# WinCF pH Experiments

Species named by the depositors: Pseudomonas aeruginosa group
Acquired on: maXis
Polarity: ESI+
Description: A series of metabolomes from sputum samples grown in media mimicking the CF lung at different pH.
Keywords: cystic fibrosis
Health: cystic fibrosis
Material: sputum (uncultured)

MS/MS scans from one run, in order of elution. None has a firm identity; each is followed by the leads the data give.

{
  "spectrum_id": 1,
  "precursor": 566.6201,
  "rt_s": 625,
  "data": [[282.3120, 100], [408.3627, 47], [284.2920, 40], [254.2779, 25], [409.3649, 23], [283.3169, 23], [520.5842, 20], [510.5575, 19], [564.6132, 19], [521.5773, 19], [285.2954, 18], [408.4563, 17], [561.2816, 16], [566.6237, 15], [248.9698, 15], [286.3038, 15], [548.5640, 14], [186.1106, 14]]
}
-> Best ion formula, uncertain: C38H80NO+. A better scan would help confirm this. Some main peaks are unassigned, so the spectrum may be mixed.

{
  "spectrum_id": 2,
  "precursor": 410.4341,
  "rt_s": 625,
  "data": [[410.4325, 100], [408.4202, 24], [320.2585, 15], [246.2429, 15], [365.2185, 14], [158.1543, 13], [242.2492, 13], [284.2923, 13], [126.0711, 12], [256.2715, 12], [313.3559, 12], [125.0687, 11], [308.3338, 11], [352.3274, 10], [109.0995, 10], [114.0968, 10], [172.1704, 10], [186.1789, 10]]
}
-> Best ion formula, uncertain: C27H56NO+. A better scan would help confirm this.

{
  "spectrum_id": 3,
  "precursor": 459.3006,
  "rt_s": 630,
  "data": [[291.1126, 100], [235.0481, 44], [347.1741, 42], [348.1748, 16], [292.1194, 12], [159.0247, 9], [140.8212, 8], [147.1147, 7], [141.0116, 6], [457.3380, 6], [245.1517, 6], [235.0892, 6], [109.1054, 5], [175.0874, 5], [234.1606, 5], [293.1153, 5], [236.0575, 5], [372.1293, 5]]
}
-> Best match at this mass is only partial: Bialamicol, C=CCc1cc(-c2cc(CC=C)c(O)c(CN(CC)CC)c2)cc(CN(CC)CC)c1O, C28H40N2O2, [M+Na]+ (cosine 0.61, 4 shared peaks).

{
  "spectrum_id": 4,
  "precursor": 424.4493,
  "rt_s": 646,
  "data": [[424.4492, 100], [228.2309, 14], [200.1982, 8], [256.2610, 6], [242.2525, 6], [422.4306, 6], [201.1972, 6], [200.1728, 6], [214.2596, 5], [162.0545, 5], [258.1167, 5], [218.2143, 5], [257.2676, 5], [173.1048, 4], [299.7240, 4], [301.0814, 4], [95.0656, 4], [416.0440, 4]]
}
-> Best ion formula, uncertain: C28H58NO+. A better scan would help confirm this.

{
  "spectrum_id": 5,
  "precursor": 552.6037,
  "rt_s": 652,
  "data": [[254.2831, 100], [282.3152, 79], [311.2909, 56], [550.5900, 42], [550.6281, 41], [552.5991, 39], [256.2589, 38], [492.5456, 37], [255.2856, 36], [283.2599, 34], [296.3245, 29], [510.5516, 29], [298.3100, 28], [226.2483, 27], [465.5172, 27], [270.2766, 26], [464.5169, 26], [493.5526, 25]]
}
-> Not annotated.

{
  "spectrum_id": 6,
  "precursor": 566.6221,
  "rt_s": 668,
  "data": [[282.3141, 100, "C19H40N+"], [284.2947, 42, "C18H38NO+"], [510.5578, 29, "C34H72NO+ loss of C4H8"], [283.3179, 16], [256.2696, 15], [521.5866, 15], [520.5778, 13, "C36H74N+ loss of C2H6O"], [264.2665, 13], [492.5488, 12, "C34H70N+ loss of C4H10O"], [254.2817, 11], [280.2732, 11], [478.5209, 10], [268.2960, 9], [566.6140, 9], [97.1036, 8], [263.2570, 8], [511.5705, 8], [512.5681, 8]]
}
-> Best ion formula, uncertain: C38H80NO+. Estimated probability 0.61.
Structure candidates for C38H79NO [M+H]+, most likely first: 38-aminooctatriacontan-1-ol, NCCCCCCCCCCCCCCCCCCCCCCCCCCCCCCCCCCCCCCO 13%; N-ethoxy-N-octadecyloctadecan-1-amine, CCCCCCCCCCCCCCCCCCN(CCCCCCCCCCCCCCCCCC)OCC 5%; none of these 82%

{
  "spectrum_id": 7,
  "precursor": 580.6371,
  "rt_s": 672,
  "data": [[254.2835, 100, "C17H36N+"], [282.3141, 62, "C19H40N+"], [492.5487, 29, "C34H70N+ loss of C5H12O"], [255.2867, 21], [256.2618, 17, "C16H34NO+"], [580.6350, 15, "precursor"], [493.5498, 14], [578.6567, 12], [270.3104, 11], [520.5889, 11], [283.3178, 11], [510.5702, 9], [538.6129, 9], [268.2972, 8], [526.5463, 7], [296.3290, 7, "C20H42N+"], [284.2971, 7], [285.2991, 6]]
}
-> Best ion formula, uncertain: C39H82NO+. Estimated probability 0.57.

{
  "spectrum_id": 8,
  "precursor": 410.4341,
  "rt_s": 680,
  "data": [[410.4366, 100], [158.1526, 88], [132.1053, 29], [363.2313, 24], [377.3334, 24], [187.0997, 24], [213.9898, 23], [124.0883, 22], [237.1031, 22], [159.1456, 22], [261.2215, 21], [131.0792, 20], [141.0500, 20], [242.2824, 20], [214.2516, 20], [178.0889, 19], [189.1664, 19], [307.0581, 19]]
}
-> Best ion formula, uncertain: C27H56NO+. A better scan would help confirm this. Some main peaks are unassigned, so the spectrum may be mixed.

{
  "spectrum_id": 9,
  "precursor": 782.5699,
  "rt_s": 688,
  "data": [[184.0723, 100], [389.2998, 40], [482.5299, 22, "C32H68NO+"], [466.5342, 22, "C32H68N+"], [782.5811, 19], [723.4944, 17, "C41H72O8P+ loss of C3H9N"], [390.3102, 17, "C21H45NO3P+"], [146.9806, 16], [194.9957, 16], [361.2698, 16], [184.0975, 15, "C9H14NO3+"], [639.5629, 14], [510.5546, 12], [392.2894, 12, "C20H43NO4P+"], [779.8223, 12], [340.2880, 11], [717.5859, 11], [467.5363, 11]]
}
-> Probably PC 36:4, C44H80NO8P, as [M+H]+. Estimated probability 0.74.

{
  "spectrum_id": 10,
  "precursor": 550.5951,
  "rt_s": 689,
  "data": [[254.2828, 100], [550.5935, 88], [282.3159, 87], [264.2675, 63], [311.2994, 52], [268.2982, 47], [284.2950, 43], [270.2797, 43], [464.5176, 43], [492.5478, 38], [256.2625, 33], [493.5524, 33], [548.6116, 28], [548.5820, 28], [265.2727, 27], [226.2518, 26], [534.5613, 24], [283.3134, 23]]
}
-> Ranked ion formulas (unconfirmed): C37H76NO+ (61% of fragment height).

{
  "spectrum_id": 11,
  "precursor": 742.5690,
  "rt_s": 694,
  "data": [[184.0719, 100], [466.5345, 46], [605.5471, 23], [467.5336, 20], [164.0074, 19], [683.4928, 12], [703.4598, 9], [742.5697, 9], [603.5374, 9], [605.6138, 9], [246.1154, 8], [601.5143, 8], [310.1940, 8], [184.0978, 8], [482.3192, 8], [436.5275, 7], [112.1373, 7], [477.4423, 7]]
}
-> Neutral losses: C3H9N to 683.4928.

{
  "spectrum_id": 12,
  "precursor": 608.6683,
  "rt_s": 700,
  "data": [[282.3134, 100, "C19H40N+"], [284.2942, 54, "C18H38NO+"], [520.5796, 25, "C36H74N+ loss of C5H12O"], [608.6765, 22, "precursor"], [268.2985, 19, "C18H38N+"], [324.3599, 15, "C22H46N+"], [283.3160, 14], [521.5797, 13], [539.6105, 13], [606.6517, 13], [591.6231, 12], [538.5895, 12, "C36H76NO+ loss of C5H10"], [492.5511, 11, "C34H70N+"], [48.9209, 11], [492.5953, 10], [218.0761, 9], [286.3048, 9], [552.5656, 9]]
}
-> Best ion formula, uncertain: C41H86NO+. A better scan would help confirm this. Estimated probability 0.70.

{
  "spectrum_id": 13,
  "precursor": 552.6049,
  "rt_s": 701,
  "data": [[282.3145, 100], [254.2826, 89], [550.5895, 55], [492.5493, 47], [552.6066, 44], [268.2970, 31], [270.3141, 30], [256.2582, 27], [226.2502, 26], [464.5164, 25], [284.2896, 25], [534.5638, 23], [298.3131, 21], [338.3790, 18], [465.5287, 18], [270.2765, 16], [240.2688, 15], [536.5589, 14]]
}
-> Ranked ion formulas (unconfirmed): C37H78NO+ (61% of fragment height).

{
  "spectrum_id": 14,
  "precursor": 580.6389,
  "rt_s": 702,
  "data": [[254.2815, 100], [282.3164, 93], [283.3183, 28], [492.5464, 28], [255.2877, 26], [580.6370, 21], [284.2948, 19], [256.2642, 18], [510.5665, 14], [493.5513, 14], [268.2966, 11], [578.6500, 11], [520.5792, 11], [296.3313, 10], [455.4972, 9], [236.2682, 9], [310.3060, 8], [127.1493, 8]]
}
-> Best ion formula, uncertain: C39H82NO+. Some main peaks are unassigned, so the spectrum may be mixed.

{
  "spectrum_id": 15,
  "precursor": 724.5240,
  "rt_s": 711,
  "data": [[361.2704, 100, "C21H38NaO3+"], [184.0721, 83], [666.4755, 51], [362.2744, 38], [542.4900, 35], [364.2617, 31], [164.0113, 23], [681.4755, 21], [159.1129, 20], [667.4832, 20], [466.5300, 20], [724.5333, 19], [266.2748, 17], [337.2741, 17, "C21H37O3+"], [467.5318, 17], [185.0761, 16], [365.2697, 16, "C22H37O4+"], [198.1713, 16]]
}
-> Best ion formula, uncertain: C39H76NNaO7P+. This ion alone may not settle the call. Estimated probability 0.68.

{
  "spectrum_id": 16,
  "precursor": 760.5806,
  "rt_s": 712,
  "data": [[184.0717, 100], [466.5327, 31, "C32H68N+"], [467.5289, 19], [482.5242, 16], [573.4763, 10], [760.5800, 10, "precursor"], [146.9811, 9], [698.4669, 9], [757.5458, 8], [312.3239, 7, "C20H42NO+"], [85.9920, 7], [185.0765, 7], [499.2248, 7], [164.9871, 6], [184.1087, 6, "C6H19NO3P+"], [307.2231, 6], [195.1135, 6, "C8H20O3P+"], [283.2548, 6]]
}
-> Tentatively the lipid PC 34:1 (C42H82NO8P, [M+H]+). Estimated probability 0.57.

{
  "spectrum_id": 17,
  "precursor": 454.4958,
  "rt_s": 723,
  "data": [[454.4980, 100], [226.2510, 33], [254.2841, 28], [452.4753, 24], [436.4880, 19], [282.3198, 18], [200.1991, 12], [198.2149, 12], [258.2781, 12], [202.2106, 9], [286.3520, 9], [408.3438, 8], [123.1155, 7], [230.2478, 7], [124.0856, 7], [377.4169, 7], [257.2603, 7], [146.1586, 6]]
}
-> Best ion formula, uncertain: C30H64NO+. A better scan would help confirm this.

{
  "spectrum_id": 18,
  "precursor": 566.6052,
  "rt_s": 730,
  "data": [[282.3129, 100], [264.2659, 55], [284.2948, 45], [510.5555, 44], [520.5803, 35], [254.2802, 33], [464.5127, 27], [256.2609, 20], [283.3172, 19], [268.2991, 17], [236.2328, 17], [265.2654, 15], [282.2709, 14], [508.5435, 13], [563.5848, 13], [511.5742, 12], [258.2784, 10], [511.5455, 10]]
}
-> Not annotated.

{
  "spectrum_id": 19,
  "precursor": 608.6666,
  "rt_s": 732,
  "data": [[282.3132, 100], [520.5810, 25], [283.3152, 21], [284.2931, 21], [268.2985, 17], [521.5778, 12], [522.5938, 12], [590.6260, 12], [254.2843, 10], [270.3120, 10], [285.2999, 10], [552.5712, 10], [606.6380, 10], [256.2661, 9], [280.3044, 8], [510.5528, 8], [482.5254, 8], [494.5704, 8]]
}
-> Best ion formula, uncertain: C41H86NO+. A better scan would help confirm this.

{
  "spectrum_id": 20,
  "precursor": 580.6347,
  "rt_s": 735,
  "data": [[282.3134, 100, "C19H40N+"], [254.2816, 95], [492.5482, 34, "C34H70N+ loss of C5H12O"], [510.5586, 19, "C34H72NO+ loss of C5H10"], [255.2868, 19], [283.3155, 17], [268.2947, 16], [240.2667, 16, "C16H34N+"], [580.6336, 15, "precursor"], [493.5412, 15], [524.5344, 10], [284.2971, 9], [298.3116, 8, "C19H40NO+"], [521.5936, 8], [578.6239, 8], [352.3851, 8], [296.3314, 7, "C20H42N+"], [511.5625, 7]]
}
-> Best ion formula, uncertain: C39H82NO+. A better scan would help confirm this. Estimated probability 0.70.

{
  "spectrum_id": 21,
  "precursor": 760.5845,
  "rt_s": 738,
  "data": [[184.0720, 100], [760.5841, 13, "precursor"], [481.5522, 11], [494.5672, 10, "C34H72N+"], [698.4834, 9], [301.2813, 7], [339.2879, 7, "C21H39O3+"], [490.9953, 7], [483.5306, 7], [617.5767, 7], [480.5457, 7], [508.5413, 6, "C34H70NO+"], [552.4957, 6, "C34H66NO4+"], [185.0758, 6], [492.5690, 5], [104.1064, 5, "C5H14NO+"], [182.1994, 5], [495.5679, 5]]
}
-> Probably PC 34:1, C42H82NO8P, as [M+H]+. Estimated probability 0.74.

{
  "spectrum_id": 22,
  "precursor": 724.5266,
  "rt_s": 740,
  "data": [[361.2723, 100, "C23H37O3+"], [184.0722, 43], [666.4801, 41], [362.2750, 29], [363.2715, 18], [364.2621, 17], [482.5260, 15, "C32H68NO+"], [337.2715, 14, "C21H37O3+"], [279.2697, 14, "C19H35O+"], [269.2228, 13], [203.1780, 13, "C15H23+"], [542.4896, 12], [177.1167, 12], [721.6280, 11], [301.8095, 11], [584.4982, 11], [119.0862, 10, "C9H11+"], [330.2738, 10]]
}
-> Best ion formula, uncertain: C41H75NO7P+. Likely class: Glycerophospholipids. Estimated probability 0.84.

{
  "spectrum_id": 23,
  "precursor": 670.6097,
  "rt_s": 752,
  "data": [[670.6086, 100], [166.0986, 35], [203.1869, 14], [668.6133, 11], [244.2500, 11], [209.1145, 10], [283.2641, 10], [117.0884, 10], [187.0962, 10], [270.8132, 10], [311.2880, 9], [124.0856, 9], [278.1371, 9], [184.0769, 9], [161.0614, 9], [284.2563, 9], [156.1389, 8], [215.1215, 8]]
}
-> Best ion formula, uncertain: C42H81NNaO3+. This ion alone may not settle the call.

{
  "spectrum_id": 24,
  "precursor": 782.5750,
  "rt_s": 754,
  "data": [[184.0725, 100], [723.4773, 30], [146.9810, 26], [389.3026, 23, "C25H41O3+"], [392.2892, 14, "C24H40O4+•"], [577.5271, 14], [782.5724, 14, "precursor"], [361.2693, 13], [480.5516, 13, "C33H70N+"], [336.2650, 12, "C17H39NO3P+"], [171.1114, 11], [272.1333, 11], [175.1649, 11], [158.9620, 11], [340.2829, 10, "C20H38NO3+"], [100.1156, 10], [338.2736, 10], [362.2801, 10, "C19H41NO3P+"]]
}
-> Tentatively the lipid PC 36:4 (C44H80NO8P, [M+H]+). A better scan would help confirm this. Estimated probability 0.64.

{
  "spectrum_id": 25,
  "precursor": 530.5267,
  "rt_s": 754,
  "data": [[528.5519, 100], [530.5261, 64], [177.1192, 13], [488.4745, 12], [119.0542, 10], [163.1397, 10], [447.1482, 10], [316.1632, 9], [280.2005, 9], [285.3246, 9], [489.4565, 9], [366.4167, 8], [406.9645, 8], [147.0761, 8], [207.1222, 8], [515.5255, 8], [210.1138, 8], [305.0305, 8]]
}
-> By mass alone: 147.0761 C5H11N2O3+.
